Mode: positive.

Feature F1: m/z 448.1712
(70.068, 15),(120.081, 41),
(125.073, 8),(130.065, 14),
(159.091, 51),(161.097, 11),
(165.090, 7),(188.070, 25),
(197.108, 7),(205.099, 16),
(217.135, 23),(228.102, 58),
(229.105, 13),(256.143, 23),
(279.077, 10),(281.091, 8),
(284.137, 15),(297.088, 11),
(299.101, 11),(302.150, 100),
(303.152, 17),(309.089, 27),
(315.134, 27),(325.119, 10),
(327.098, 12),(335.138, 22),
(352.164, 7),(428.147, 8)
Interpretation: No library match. No confident formula. Fragments with one fitting formula: 130.065 C9H8N+, 120.081 C8H10N+. Eluted at 4.2 min.

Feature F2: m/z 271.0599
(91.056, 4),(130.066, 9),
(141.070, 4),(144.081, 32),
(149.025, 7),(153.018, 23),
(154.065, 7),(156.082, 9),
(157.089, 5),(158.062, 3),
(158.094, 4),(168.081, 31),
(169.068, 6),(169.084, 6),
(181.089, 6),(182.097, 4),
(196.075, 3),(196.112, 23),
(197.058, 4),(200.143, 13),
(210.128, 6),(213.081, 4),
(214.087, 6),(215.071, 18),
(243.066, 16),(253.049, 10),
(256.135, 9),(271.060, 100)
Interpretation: Ion formula C15H11O5+; adduct and structure open. Eluted at 3.8 min.

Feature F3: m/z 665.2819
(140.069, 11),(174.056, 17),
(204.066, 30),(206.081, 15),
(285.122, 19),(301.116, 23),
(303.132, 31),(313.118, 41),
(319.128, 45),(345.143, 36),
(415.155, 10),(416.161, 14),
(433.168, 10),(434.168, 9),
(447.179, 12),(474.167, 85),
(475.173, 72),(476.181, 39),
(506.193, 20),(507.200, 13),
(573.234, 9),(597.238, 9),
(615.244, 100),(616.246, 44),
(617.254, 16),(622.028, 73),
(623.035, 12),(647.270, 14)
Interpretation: C34H41N4O10+; most likely C34H40N4O10 as [M+H]+. No structure assigned. Likely class: Tetrapyrroles and derivatives. Eluted at 4.2 min.
Annotated peaks: 140.069: C5H8N4O+• | 174.056: C10H8NO2+ | 204.066: C11H10NO3+ | 206.081: C11H12NO3+ | 285.122: C13H19NO6+• | 301.116: C11H17N4O6+ | 303.132: C13H21NO7+• | 313.118: C17H17N2O4+ | 319.128: C13H21NO8+• | 345.143: C15H23NO8+• | 415.155: C26H23O5+ | 416.161: C24H22N3O4+ | 447.179: C22H27N2O8+ | 474.167: C26H24N3O6+ (loss of C8H17NO4) | 475.173: C23H27N2O9+ (loss of C11H14N2O) | 476.181: C23H28N2O9+• | 506.193: C27H28N3O7+ (loss of C7H13NO3) | 507.200: C24H31N2O10+ (loss of C10H10N2) | 573.234: C31H33N4O7+ (loss of C3H8O3) | 597.238: C33H33N4O7+ (loss of CH8O3)

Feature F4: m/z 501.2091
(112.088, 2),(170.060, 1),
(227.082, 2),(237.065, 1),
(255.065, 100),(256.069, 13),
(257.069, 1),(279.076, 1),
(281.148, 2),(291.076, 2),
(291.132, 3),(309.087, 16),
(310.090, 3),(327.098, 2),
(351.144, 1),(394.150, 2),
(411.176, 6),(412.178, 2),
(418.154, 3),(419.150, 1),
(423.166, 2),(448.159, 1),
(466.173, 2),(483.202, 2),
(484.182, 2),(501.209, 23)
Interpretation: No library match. No confident formula. Eluted at 3.9 min.

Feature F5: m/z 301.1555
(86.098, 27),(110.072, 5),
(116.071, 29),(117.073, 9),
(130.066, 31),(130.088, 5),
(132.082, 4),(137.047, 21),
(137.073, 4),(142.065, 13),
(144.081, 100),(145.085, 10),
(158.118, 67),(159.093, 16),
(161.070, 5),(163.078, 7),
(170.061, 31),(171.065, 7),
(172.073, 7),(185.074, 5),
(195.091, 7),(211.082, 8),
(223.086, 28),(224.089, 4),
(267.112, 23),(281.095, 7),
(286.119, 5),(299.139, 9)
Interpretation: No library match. Ranked ion formulas (unconfirmed): C17H21N2O3+, score 0.39. Fragments with one fitting formula: 159.093 C10H11N2+, 144.081 C10H10N+, 142.065 C10H8N+, 130.066 C9H8N+, 116.071 C5H10NO2+. Eluted at 3.8 min.

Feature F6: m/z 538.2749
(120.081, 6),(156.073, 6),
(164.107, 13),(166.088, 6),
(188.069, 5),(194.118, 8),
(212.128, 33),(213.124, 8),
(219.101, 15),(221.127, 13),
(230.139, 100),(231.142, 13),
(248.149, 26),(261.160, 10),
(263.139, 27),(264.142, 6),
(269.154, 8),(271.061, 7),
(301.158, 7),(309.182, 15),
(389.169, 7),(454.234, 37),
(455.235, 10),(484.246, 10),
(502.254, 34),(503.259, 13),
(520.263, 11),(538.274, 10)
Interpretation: C26H40N3O9+; most likely C26H39N3O9 as [M+H]+. No structure assigned. This scan alone may not settle the call. Eluted at 3.7 min.
Chance of each structure for C26H39N3O9 [M+H]+: CC(C)CC(NCC(=O)C(O)C(O)C(O)CO)C(=O)N1CCCC1C(=O)NC(Cc1ccccc1)C(=O)O (in silico), p=8% | CCC(C)C(NCC(=O)C(O)C(O)C(O)CO)C(=O)N1CCCC1C(=O)NC(Cc1ccccc1)C(=O)O (in silico), p=4% | not listed, p=88%
Annotated peaks: 120.081: C8H10N+ | 164.107: C10H14NO+ | 194.118: C11H16NO2+ | 212.128: C11H18NO3+ | 213.124: C10H17N2O3+ | 219.101: C11H13N3O2+• | 230.139: C11H20NO4+ | 261.160: C15H21N2O2+ | 269.154: C18H21O2+ | 271.061: C15H11O5+ | 309.182: C16H25N2O4+ | 454.234: C25H32N3O5+ (loss of CH8O4) | 484.246: C26H34N3O6+ (loss of 3 H2O) | 538.274: C26H40N3O9+ (precursor)

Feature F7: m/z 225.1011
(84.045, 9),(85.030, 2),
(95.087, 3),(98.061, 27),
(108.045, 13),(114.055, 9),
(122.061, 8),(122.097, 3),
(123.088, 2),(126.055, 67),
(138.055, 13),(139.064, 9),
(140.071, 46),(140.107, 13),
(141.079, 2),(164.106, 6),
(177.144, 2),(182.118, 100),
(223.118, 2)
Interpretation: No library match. No confident formula. Fragments with one fitting formula: 122.061 C7H8NO+, 108.045 C6H6NO+, 84.045 C4H6NO+. Eluted at 4.0 min.

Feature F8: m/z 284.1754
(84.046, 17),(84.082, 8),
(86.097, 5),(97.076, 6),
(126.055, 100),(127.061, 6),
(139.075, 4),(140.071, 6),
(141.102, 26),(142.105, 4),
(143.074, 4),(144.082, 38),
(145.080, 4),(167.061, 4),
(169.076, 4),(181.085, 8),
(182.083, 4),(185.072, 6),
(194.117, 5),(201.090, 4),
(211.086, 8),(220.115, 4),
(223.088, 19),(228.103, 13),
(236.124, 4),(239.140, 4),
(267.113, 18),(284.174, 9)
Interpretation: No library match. No confident formula. Fragments with one fitting formula: 144.082 C10H10N+, 97.076 C5H9N2+, 86.097 C5H12N+. Eluted at 3.8 min.

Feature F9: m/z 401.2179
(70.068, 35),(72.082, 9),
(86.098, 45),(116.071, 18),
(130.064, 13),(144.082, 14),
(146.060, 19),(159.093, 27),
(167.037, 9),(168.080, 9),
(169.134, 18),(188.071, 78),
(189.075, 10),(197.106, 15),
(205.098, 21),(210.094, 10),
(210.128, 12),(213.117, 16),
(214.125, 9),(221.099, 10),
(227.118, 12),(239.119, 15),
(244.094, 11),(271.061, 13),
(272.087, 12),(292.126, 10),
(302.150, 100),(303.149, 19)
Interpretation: Tentative composition C21H29N4O4+. Eluted at 3.7 min.

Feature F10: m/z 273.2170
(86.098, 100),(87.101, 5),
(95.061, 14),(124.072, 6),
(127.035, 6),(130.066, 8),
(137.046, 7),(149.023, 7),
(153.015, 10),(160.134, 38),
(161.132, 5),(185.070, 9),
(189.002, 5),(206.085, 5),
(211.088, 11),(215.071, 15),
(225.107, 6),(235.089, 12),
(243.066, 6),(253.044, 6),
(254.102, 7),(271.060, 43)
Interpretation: Ion formula C14H29N2O3+; adduct and structure open. This scan alone may not settle the call. Eluted at 4.3 min.

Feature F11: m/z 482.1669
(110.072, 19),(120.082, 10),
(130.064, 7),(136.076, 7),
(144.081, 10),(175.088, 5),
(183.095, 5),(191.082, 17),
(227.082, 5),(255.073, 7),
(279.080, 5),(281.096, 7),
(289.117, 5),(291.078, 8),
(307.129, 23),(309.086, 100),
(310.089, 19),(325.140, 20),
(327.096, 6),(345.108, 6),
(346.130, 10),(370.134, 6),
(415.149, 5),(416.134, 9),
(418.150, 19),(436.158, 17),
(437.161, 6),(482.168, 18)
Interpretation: C23H24N5O7+; most likely C23H23N5O7 as [M+H]+. No structure assigned. Eluted at 3.8 min.
Annotated peaks: 110.072: C5H8N3+ | 120.082: C8H10N+ | 136.076: C8H10NO+ | 144.081: C10H10N+ | 175.088: C10H11N2O+ | 191.082: C10H11N2O2+ | 227.082: C13H11N2O2+ | 255.073: C9H11N4O5+ | 291.078: C17H11N2O3+ (loss of C6H13N3O4) | 307.129: C13H17N5O4+• | 345.108: C17H17N2O6+ (loss of C6H7N3O) | 418.150: C19H22N4O7+• | 482.168: C23H24N5O7+ (precursor)

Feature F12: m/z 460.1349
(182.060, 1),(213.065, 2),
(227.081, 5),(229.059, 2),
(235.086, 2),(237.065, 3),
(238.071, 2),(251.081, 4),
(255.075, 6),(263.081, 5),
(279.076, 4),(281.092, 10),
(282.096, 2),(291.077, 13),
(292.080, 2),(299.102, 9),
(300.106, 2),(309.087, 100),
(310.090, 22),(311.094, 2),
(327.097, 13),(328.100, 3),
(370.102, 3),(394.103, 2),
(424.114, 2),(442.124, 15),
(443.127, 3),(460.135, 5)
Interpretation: C21H22N3O9+; most likely C21H21N3O9 as [M+H]+. No structure assigned. Eluted at 4.3 min.

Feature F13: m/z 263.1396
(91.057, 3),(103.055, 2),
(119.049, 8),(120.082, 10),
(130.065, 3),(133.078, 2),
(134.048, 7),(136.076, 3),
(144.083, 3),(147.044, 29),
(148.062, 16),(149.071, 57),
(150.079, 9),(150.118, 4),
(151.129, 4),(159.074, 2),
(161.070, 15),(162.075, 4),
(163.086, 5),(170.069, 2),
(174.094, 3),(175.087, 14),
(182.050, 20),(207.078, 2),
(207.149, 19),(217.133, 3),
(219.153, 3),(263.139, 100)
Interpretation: Tentative composition C14H19N2O3+. Eluted at 3.8 min.
Annotated peaks: 103.055: C8H7+ (loss of C6H12N2O3) | 119.049: C8H7O+ (loss of C6H12N2O2) | 120.082: C8H10N+ (loss of C6H9NO3) | 130.065: C9H8N+ (loss of C5H11NO3) | 134.048: C7H6N2O+• | 136.076: C8H10NO+ (loss of C6H9NO2) | 147.044: C9H7O2+ (loss of C5H12N2O) | 149.071: C8H9N2O+ (loss of C6H10O2) | 150.079: C8H10N2O+• | 175.087: C10H11N2O+ (loss of C4H8O2) | 207.149: C12H19N2O+ (loss of C2O2) | 217.133: C13H17N2O+ (loss of CH2O2) | 263.139: C14H19N2O3+ (precursor)

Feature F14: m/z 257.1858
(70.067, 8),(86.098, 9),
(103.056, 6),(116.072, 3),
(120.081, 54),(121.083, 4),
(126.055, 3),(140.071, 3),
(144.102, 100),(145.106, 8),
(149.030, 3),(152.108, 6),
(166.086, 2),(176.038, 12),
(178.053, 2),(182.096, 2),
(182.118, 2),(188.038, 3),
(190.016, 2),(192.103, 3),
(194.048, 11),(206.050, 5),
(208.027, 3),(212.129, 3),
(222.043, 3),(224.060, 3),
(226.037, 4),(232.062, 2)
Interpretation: C13H25N2O3+; most likely C13H24N2O3 as [M+H]+. No structure assigned. Likely class: Carboxylic acids and derivatives. Eluted at 3.6 min.
Annotated peaks: 86.098: C5H12N+ (loss of C8H13NO3) | 120.081: C8H10N+ (loss of C5H15NO3) | 144.102: C7H14NO2+ (loss of C6H11NO) | 152.108: C9H14NO+ (loss of C4H11NO2)

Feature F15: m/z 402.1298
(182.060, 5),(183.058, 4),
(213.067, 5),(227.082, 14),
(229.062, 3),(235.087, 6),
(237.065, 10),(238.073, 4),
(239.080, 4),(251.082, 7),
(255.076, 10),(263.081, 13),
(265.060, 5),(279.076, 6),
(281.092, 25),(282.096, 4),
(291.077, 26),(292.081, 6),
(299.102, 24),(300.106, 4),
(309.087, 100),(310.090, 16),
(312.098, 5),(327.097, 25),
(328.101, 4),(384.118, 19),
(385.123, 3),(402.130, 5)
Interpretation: C19H20N3O7+; most likely C19H19N3O7 as [M+H]+. No structure assigned. Eluted at 4.2 min.

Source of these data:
Source given for the study: food metagenome
Instrument: maXis
Study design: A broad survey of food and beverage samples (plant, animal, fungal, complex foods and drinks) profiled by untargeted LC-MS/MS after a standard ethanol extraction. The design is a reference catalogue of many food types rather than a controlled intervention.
Setting: solid material, frozen
Extract: ethanol-water (19:1)
Food category: food_source_plant
Method: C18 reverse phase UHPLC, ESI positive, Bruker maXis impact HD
Material: Miso_fermented_soybean_paste
Study: GFOP - Food - Beverage - Data set 1
Accession: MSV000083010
